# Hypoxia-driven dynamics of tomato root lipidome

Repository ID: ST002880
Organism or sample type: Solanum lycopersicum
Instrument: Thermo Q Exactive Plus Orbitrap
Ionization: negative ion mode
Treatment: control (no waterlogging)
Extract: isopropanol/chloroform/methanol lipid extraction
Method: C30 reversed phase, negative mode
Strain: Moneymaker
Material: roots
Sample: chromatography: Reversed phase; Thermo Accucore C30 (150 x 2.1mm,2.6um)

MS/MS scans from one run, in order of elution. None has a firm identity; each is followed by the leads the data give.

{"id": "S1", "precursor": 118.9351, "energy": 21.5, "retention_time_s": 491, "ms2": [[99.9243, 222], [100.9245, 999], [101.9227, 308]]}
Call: Likely inorganic or metal-containing ion. A better scan would help confirm this. Confidence 0.78. The spectrum may be mixed.

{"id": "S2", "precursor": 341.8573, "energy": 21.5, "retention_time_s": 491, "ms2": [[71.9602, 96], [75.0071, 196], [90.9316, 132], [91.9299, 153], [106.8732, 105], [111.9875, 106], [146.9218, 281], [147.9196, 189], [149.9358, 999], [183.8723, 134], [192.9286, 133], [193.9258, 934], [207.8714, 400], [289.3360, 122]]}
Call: Likely inorganic or metal-containing ion. Confidence 0.80.

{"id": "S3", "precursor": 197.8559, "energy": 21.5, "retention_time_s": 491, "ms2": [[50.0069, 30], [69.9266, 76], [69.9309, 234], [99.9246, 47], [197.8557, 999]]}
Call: Likely inorganic or metal-containing ion. Confidence 0.80.

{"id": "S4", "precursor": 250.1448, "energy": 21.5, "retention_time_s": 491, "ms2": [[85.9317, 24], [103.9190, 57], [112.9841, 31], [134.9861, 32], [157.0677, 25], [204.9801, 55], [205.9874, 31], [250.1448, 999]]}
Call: Likely inorganic or metal-containing ion. Confidence 0.80.

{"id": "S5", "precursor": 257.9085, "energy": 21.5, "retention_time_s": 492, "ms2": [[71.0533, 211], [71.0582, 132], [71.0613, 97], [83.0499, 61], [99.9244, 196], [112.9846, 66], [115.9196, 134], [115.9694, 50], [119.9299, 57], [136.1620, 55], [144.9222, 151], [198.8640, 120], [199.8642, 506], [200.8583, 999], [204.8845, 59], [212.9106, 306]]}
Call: Likely inorganic or metal-containing ion. Confidence 0.80.

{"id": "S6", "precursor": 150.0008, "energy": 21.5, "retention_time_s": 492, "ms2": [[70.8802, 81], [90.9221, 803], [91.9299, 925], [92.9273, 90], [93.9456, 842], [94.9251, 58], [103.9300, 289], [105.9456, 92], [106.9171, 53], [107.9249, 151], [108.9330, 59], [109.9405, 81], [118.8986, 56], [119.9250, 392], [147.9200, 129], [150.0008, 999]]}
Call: Likely inorganic or metal-containing ion. Confidence 0.80. The spectrum may be mixed.

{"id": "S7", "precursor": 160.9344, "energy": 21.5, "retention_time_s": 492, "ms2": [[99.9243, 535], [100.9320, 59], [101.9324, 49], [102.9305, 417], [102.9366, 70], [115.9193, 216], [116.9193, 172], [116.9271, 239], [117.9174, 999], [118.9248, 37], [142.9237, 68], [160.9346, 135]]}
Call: Likely inorganic or metal-containing ion. Confidence 0.80. The spectrum may be mixed.

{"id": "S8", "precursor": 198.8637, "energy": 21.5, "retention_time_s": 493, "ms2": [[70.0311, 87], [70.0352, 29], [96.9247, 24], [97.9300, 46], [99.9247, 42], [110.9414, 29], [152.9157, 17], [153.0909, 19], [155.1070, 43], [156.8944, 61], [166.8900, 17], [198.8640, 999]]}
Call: Likely inorganic or metal-containing ion. Confidence 0.80.
